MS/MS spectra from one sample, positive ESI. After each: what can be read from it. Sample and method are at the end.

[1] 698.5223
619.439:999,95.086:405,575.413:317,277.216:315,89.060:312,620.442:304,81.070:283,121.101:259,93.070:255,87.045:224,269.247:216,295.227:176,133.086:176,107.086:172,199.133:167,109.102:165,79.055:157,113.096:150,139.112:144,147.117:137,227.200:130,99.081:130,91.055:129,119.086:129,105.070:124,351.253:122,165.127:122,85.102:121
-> Ion formula probably C36H74NO11+. What was isolated is the M+2 isotope of that ion. Eluted at 346 s.

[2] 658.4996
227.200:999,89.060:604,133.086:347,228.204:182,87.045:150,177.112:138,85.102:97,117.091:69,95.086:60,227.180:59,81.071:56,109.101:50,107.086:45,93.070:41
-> Fragments with one fitting formula: 117.091 C6H13O2+, 95.086 C7H11+, 89.060 C4H9O2+, 87.045 C4H7O2+, 85.102 C6H13+, 81.071 C6H9+. Commonly read as 89.060 (polyethylene glycol unit), though other structures fit. Formula candidates: C35H68N3O8+, score 0.39. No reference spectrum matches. Eluted at 347 s.

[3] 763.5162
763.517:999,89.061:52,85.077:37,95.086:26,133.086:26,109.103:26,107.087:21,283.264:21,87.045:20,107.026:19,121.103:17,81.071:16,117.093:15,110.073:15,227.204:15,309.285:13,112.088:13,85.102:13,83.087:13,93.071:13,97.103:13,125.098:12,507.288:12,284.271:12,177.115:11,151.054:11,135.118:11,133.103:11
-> Ion formula probably C38H76NaO13+. Another ion of the same compound would help confirm this. Eluted at 349 s.

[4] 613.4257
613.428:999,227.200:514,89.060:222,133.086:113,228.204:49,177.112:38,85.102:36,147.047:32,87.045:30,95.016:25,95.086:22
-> Ion C32H62NaO9+, likely [M+Na]+ of C32H62O9; structure open. Another ion of the same compound would help confirm this. Eluted at 352 s.
Assigned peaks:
- 613.428 C32H62NaO9+ precursor
- 227.200 C14H27O2+
- 95.086 C7H11+
- 87.045 C4H7O2+
- 85.102 C6H13+

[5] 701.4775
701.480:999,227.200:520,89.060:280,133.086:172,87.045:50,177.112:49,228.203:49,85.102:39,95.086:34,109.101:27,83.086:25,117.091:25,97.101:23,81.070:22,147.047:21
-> Ion C36H70NaO11+, likely [M+Na]+ of C36H70O11; structure open. Another ion of the same compound would help confirm this. Eluted at 352 s.
Assigned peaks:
- 701.480 C36H70NaO11+ precursor
- 227.200 C14H27O2+
- 177.112 C8H17O4+
- 117.091 C6H13O2+
- 109.101 C8H13+
- 97.101 C7H13+
- 95.086 C7H11+
- 89.060 C4H9O2+
- 87.045 C4H7O2+
- 85.102 C6H13+
- 83.086 C6H11+
- 81.070 C6H9+

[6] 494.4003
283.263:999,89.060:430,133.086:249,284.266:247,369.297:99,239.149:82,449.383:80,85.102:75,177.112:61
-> Fragments with one fitting formula: 89.060 C4H9O2+, 85.102 C6H13+. Commonly read as 89.060 (polyethylene glycol unit), though other structures fit. No formula scored well. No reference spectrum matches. Eluted at 352 s.

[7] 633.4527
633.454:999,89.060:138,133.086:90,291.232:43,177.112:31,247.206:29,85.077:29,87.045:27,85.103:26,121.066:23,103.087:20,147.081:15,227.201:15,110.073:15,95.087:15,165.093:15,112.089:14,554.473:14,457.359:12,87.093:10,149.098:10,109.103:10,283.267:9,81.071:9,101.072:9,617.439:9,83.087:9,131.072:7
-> Ion C32H66NaO10+, likely [M+Na]+ of C32H66O10; structure open. Another ion of the same compound would help confirm this. Eluted at 363 s.
Assigned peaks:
- 633.454 C32H66NaO10+ precursor
- 291.232 C19H31O2+
- 247.206 C17H27O+
- 227.201 C14H27O2+
- 177.112 C8H17O4+
- 147.081 C10H11O+
- 89.060 C4H9O2+
- 87.045 C4H7O2+

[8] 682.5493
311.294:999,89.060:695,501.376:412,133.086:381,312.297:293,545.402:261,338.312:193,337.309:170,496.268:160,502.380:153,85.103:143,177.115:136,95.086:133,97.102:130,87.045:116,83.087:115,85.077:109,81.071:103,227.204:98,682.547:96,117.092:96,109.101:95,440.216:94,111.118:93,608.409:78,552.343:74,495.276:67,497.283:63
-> Fragments with one fitting formula: 117.092 C6H13O2+, 109.101 C8H13+, 97.102 C7H13+, 95.086 C7H11+, 89.060 C4H9O2+. Commonly read as 89.060 (polyethylene glycol unit), though other structures fit. No formula scored well. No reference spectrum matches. Eluted at 363 s.

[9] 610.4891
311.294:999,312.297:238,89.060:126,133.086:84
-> Tentatively CCCCCCCCCCCCCCCCCC(=O)OCCOCCOCCOCCOCCOCCOCCO or a related isomer (C32H64O9, [M+NH4]+). Class: Fatty Acyls. Eluted at 364 s.
Structure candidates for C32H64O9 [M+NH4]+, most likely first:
- CCCCCCCCCCCCCCCCCC(=O)OCCOCCOCCOCCOCCOCCOCCO, p=0.58
- not listed, p=0.42
Assigned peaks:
- 311.294 C20H39O2+

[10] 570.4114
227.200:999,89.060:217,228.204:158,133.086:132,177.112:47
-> Fragments with one fitting formula: 89.060 C4H9O2+. Commonly read as 89.060 (polyethylene glycol unit), though other structures fit. Formula candidates: C30H56N3O7+, score 0.10. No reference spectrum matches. Eluted at 364 s.

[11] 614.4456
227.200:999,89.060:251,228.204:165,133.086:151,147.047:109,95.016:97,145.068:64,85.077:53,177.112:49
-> Tentatively CCCCCCCCCCCC(=O)OCCOCCOCCOCCOCCOCCOCCOCCOCCO or a related isomer (C30H60O11, [M+NH4]+). Eluted at 366 s.
Structure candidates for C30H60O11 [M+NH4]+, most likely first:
- CCCCCCCCCCCC(=O)OCCOCCOCCOCCOCCOCCOCCOCCOCCO, p=0.35
- not listed, p=0.65
Assigned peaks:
- 227.200 C14H27O2+
- 177.112 C8H17O4+
- 89.060 C4H9O2+

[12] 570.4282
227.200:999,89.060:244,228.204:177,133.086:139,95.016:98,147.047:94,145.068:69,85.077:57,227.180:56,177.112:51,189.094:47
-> Fragments with one fitting formula: 89.060 C4H9O2+, 85.077 C4H9N2+. Commonly read as 89.060 (polyethylene glycol unit), though other structures fit. No formula scored well. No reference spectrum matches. Eluted at 368 s.

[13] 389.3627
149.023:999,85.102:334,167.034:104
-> Ion C23H49O4+, likely [M+H]+ of C23H48O4; structure open. Eluted at 371 s.

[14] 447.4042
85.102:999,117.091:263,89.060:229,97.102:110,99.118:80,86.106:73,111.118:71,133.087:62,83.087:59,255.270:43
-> Ion C26H55O5+, likely [M+H]+ of C26H54O5; structure open. This scan alone may not settle the call. Eluted at 380 s.
Structure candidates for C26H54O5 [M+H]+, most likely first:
- 2-[2-[2-(2-octadecoxyethoxy)ethoxy]ethoxy]ethanol, CCCCCCCCCCCCCCCCCCOCCOCCOCCOCCO, p=0.40
- not listed, p=0.60
Assigned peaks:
- 117.091 C6H13O2+
- 97.102 C7H13+
- 85.102 C6H13+

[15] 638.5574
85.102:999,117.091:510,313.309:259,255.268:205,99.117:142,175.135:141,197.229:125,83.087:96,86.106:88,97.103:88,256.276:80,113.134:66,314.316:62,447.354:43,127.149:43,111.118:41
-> Ion C35H76NO8+, likely [M+NH4]+ of C35H72O8; structure open. Eluted at 411 s.
Structure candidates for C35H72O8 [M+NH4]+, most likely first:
- CCCCCCCCCCCCCCOCC(C)OCC(C)OCC(C)OCC(C)OCC(C)OCC(C)OCC(C)O (in silico), p=0.18
- not listed, p=0.82
Assigned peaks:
- 313.309 C20H41O2+
- 255.268 C17H35O+
- 175.135 C12H17N+•
- 117.091 C6H13O2+
- 99.117 C7H15+
- 85.102 C6H13+

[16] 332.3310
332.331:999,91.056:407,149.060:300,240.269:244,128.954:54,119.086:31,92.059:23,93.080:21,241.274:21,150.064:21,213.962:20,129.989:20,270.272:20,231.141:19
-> Ion formula probably C23H42N+. The call may need more than this one scan. Eluted at 455 s.

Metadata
Organism: Homo sapiens
MS platform: Q Exactive
Preparation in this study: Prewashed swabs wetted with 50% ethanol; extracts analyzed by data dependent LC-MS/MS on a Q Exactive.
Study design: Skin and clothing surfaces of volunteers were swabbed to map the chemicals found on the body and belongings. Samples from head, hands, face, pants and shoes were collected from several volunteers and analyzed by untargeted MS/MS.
Extract: 50% ethanol swab
Material: skin and surface swab
Data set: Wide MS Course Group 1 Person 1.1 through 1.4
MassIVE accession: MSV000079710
